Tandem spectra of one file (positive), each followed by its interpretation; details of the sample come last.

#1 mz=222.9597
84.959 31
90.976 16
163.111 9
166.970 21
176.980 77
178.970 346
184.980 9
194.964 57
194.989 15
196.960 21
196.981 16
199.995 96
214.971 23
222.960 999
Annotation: Likely inorganic or metal-containing ion. Eluted at 33 s.

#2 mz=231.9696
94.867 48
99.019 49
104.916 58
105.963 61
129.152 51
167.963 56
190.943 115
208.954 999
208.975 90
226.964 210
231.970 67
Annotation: Likely inorganic or metal-containing ion. Eluted at 34 s.

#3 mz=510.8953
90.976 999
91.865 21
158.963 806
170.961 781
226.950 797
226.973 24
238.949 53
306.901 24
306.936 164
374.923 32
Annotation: Likely inorganic or metal-containing ion. Eluted at 37 s.

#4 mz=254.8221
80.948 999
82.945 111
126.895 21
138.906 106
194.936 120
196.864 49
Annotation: Likely inorganic or metal-containing ion. Eluted at 42 s.

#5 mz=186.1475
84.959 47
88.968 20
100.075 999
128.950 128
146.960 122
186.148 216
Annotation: Ion C10H20NO2+, likely [M+H]+ of C10H19NO2; structure open. Eluted at 57 s.
Peak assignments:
- 100.075 C5H10NO+ (loss of C5H10O)
- 186.148 C10H20NO2+ precursor

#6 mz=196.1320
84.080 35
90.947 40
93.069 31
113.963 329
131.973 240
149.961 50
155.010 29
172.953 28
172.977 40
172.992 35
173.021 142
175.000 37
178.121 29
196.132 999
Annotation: Ion formula probably C11H18NO2+. Eluted at 60 s.

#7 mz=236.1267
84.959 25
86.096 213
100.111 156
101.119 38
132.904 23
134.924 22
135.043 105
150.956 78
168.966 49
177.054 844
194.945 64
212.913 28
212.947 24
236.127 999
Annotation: Ion formula probably C13H18NO3+. Eluted at 65 s.
Peak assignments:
- 86.096 C5H12N+
- 100.111 C6H14N+
- 135.043 C8H7O2+
- 177.054 C10H9O3+ (loss of C3H9N)
- 236.127 C13H18NO3+ precursor

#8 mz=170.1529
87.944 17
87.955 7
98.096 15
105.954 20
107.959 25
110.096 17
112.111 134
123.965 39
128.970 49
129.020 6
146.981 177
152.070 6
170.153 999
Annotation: Ion formula probably C10H20NO+. Eluted at 67 s.

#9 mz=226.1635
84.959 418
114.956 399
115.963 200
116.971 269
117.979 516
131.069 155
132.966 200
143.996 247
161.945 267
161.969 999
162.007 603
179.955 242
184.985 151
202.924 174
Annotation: Ion formula probably C9H24NO5+. This spectrum alone may not be enough to confirm it. Much of the strong signal is not assigned to this ion. Eluted at 67 s.

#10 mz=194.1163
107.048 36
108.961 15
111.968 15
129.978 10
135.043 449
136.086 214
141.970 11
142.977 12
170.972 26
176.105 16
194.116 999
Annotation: Ion formula C11H16NO2+; adduct and structure open. A better scan would help confirm this. Eluted at 71 s.
Peak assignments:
- 107.048 C7H7O+ (loss of C4H9NO)
- 135.043 C8H7O2+ (loss of C3H9N)
- 194.116 C11H16NO2+ precursor

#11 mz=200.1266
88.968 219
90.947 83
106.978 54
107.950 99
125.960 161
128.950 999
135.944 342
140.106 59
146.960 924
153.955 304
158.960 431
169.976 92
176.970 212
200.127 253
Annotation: Likely inorganic or metal-containing ion. Eluted at 79 s.

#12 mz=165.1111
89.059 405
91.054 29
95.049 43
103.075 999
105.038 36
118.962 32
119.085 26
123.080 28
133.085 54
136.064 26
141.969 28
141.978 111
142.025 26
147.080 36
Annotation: Likely Triethylene glycol monomethyl ether, COCCOCCOCCO (C7H16O4, [M+H]+). Class: Organooxygen compounds. Eluted at 113 s.
Peak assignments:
- 89.059 C4H9O2+ (loss of C3H8O2)
- 95.049 C6H7O+ (loss of CH10O3)
- 103.075 C5H11O2+ (loss of C2H6O2)
- 133.085 C6H13O3+ (loss of CH4O)
Ranked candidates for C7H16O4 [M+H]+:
- Triethylene glycol monomethyl ether, COCCOCCOCCO (72%)
- 1-[1-(1-methoxyethoxy)ethoxy]ethanol, COC(C)OC(C)OC(C)O (4%)
- something else (24%)

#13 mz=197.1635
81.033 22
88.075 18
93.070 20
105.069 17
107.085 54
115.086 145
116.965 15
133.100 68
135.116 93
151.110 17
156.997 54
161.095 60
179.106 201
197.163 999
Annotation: Ion formula probably C11H21N2O+. Eluted at 117 s.
Peak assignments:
- 81.033 C5H5O+
- 88.075 C4H10NO+
- 93.070 C7H9+
- 105.069 C8H9+ (loss of C3H12N2O)
- 107.085 C8H11+ (loss of C3H10N2O)
- 115.086 C5H11N2O+ (loss of C6H10)
- 133.100 C10H13+ (loss of CH8N2O)
- 135.116 C10H15+ (loss of CH6N2O)
- 151.110 C10H15O+ (loss of CH6N2)
- 197.163 C11H21N2O+ precursor

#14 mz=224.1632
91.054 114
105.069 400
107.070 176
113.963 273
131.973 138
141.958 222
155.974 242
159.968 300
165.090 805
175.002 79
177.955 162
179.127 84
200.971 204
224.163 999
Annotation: Ion formula C13H22NO2+; adduct and structure open. Eluted at 130 s.

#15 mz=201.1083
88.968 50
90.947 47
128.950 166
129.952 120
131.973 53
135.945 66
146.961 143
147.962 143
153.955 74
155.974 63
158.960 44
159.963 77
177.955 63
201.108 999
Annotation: Not annotated. Eluted at 140 s.

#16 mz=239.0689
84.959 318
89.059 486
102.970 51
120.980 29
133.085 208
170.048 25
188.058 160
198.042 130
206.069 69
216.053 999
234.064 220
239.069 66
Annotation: Likely calcium adduct ion: CaC9H15N2O3+. Eluted at 143 s.

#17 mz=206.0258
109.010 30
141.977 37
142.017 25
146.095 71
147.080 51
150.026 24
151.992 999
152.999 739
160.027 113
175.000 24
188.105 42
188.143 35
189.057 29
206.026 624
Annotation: Candidate ion formulas, none certain: C10H8NO2S+ (45% of fragment height). Eluted at 143 s.

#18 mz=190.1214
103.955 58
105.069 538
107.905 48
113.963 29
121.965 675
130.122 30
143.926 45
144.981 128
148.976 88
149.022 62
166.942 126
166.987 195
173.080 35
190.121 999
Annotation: Ion formula C12H16NO+; adduct and structure open. Eluted at 144 s.

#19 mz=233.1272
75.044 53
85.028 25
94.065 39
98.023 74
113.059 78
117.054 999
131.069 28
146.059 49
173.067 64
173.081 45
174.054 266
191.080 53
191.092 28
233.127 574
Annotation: Mass differences fit C3H9N to 174.054. Fragments with one fitting formula: 113.059 C6H9O2+, 98.023 C4H4NO2+, 75.044 C3H7O2+. Eluted at 147 s.

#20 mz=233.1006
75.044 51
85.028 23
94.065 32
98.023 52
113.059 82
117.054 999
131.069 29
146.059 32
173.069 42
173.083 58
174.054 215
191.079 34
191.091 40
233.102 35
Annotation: The ion at 117.054 would be the monomer if this is a proton-bound dimer. Fragments with one fitting formula: 117.054 C5H9O3+, 113.059 C6H9O2+, 98.023 C4H4NO2+, 75.044 C3H7O2+. Candidate ion formulas, none certain: C10H17O6+ (43% of fragment height). Eluted at 148 s.

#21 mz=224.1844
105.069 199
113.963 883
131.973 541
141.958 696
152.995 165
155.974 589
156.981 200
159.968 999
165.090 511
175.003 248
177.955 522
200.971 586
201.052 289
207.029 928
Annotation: Ion formula probably C10H26NO4+. This spectrum alone may not be enough to confirm it. Much of the strong signal is not assigned to this ion. Eluted at 150 s.

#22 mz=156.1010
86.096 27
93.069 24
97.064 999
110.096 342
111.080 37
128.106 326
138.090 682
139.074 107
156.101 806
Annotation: [M+H]+ of C8H13NO2; best candidate, uncertain: Bemegride, CCC1(C)CC(=O)NC(=O)C1. Eluted at 154 s.
Peak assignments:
- 97.064 C6H9O+ (loss of C2H5NO)
- 110.096 C7H12N+ (loss of CH2O2)
- 128.106 C7H14NO+ (loss of CO)
- 138.090 C8H12NO+ (loss of H2O)
- 139.074 C8H11O2+ (loss of NH3)
- 156.101 C8H14NO2+ precursor
Ranked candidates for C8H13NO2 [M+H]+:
- Bemegride, CCC1(C)CC(=O)NC(=O)C1 (59%)
- 4-propan-2-ylpiperidine-2,6-dione, CC(C)C1CC(=O)NC(=O)C1 (7%)
- 3-ethyl-4-methylpiperidine-2,6-dione, CCC1C(=O)NC(=O)CC1C (4%)
- 4,4-dimethylazepane-2,7-dione, CC1(C)CCC(=O)NC(=O)C1 (3%)
- something else (27%)

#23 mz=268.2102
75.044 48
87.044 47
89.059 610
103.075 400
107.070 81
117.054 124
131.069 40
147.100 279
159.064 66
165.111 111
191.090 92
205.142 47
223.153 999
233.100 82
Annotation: Ion C12H30NO5+, likely [M+NH4]+ of C12H26O5; structure open. Class: Organooxygen compounds. Eluted at 175 s.
Peak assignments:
- 75.044 C3H7O2+
- 87.044 C4H7O2+
- 89.059 C4H9O2+
- 103.075 C5H11O2+
- 107.070 C4H11O3+
- 117.054 C5H9O3+
- 131.069 C6H11O3+
- 147.100 C7H15O3+
- 165.111 C7H17O4+
- 205.142 C10H21O4+ (loss of C2H9NO)
- 223.153 C10H23O5+ (loss of C2H7N)

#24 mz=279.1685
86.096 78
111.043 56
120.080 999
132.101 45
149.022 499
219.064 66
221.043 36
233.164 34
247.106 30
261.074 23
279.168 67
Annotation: [M+H]+ of C15H22N2O3; a weak lead is H-Ile-Phe, CCC(C)C(N)C(=O)NC(Cc1ccccc1)C(=O)O or something close to it. Class: Carboxylic acids and derivatives. Eluted at 180 s.
Peak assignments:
- 86.096 C5H12N+
- 111.043 C6H7O2+
- 120.080 C8H10N+
- 132.101 C6H14NO2+
- 149.022 C8H5O3+
- 279.168 C15H23N2O3+ precursor
Ranked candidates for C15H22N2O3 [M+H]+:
- H-Leu-Phe-OH, CC(C)CC(N)C(=O)NC(Cc1ccccc1)C(=O)O (12%)
- H-Phe-Leu-OH, CC(C)CC(NC(=O)C(N)Cc1ccccc1)C(=O)O (6%)
- H-Ile-Phe, CCC(C)C(N)C(=O)NC(Cc1ccccc1)C(=O)O (5%)
- Phenylalanylisoleucine, CCC(C)C(NC(=O)C(N)Cc1ccccc1)C(=O)O (3%)
- something else (74%)

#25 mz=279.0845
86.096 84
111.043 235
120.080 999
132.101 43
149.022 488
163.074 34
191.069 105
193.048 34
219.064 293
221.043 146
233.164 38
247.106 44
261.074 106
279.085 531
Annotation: Mass differences fit H2O to 261.074, C2H4O2 to 219.064. Fragments with one fitting formula: 120.080 C8H10N+, 111.043 C6H7O2+, 86.096 C5H12N+. Eluted at 182 s.

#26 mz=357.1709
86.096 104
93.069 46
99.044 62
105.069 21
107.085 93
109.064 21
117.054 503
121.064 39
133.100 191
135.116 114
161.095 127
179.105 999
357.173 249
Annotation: Fragments with one fitting formula: 135.116 C10H15+, 133.100 C10H13+, 117.054 C5H9O3+, 107.085 C8H11+, 99.044 C5H7O2+, 86.096 C5H12N+. Eluted at 193 s.

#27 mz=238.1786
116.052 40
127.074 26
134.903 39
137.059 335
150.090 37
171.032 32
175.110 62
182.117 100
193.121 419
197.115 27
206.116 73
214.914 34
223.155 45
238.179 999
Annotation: Ion C14H24NO2+, likely [M+H]+ of C14H23NO2; structure open. Eluted at 203 s.
Peak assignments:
- 127.074 C7H11O2+
- 137.059 C8H9O2+
- 150.090 C9H12NO+ (loss of C5H12O)
- 175.110 C12H15O+ (loss of C2H9NO)
- 182.117 C10H16NO2+ (loss of C4H8)
- 193.121 C12H17O2+ (loss of C2H7N)
- 223.155 C13H21NO2+•
- 238.179 C14H24NO2+ precursor

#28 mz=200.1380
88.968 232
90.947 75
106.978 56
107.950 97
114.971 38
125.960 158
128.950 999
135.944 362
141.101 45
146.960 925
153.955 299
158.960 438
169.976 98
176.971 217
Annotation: Likely inorganic or metal-containing ion. Eluted at 209 s.

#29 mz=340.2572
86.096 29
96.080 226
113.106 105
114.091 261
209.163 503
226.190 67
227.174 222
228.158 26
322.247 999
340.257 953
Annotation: Likely O=C1CCCCCNC(=O)CCCCCNC(=O)CCCCCN1 (C18H33N3O3, [M+H]+). Class: Lactams. Eluted at 209 s.
Peak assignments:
- 96.080 C6H10N+
- 113.106 C6H13N2+
- 114.091 C6H12NO+
- 209.163 C12H21N2O+
- 226.190 C12H24N3O+
- 227.174 C12H23N2O2+
- 322.247 C18H32N3O2+ (loss of H2O)
- 340.257 C18H34N3O3+ precursor
Ranked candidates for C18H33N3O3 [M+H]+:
- O=C1CCCCCNC(=O)CCCCCNC(=O)CCCCCN1 (75%)
- something else (25%)

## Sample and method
Source given for the study: environmental samples
Instrument: Q Exactive
Sample metadata: bloom: 3; setting: BEAST 2018 mesocosm experiment; material: sea spray aerosol
Data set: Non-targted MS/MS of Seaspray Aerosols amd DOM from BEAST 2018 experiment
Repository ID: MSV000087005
